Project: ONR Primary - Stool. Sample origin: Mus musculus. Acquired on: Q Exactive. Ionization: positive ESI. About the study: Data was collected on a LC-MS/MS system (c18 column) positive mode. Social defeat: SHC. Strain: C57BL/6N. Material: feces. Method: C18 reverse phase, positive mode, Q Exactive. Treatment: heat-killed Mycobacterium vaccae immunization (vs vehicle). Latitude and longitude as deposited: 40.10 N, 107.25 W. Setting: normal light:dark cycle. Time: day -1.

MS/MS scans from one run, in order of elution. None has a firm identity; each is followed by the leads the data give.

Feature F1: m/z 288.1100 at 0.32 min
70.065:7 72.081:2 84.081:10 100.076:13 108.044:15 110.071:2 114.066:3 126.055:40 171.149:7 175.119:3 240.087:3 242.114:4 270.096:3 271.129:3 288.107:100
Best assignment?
Candidate ion formulas, none certain: C11H19N3O4P+ (score 0.24, explains 74%). Fragments with one fitting formula: 126.055 C6H8NO2+, 108.044 C6H6NO+, 100.076 C5H10NO+.

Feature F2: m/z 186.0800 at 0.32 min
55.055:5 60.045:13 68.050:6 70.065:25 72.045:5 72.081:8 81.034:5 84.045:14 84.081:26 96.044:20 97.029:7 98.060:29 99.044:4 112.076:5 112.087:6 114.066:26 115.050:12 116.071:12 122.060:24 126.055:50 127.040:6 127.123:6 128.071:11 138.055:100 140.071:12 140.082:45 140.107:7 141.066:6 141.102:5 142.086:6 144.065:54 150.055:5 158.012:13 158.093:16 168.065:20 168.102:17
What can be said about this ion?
Fragments with one fitting formula: 84.081 C5H10N+, 72.081 C4H10N+, 70.065 C4H8N+.

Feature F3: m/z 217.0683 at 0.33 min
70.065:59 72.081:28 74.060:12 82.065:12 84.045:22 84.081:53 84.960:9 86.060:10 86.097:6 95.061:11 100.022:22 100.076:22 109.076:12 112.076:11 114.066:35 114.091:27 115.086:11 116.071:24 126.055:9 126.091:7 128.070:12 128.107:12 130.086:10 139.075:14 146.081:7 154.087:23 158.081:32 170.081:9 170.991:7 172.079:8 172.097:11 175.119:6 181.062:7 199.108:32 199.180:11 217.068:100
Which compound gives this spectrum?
Fragments with one fitting formula: 114.066 C4H8N3O+, 84.045 C4H6NO+, 70.065 C4H8N+.
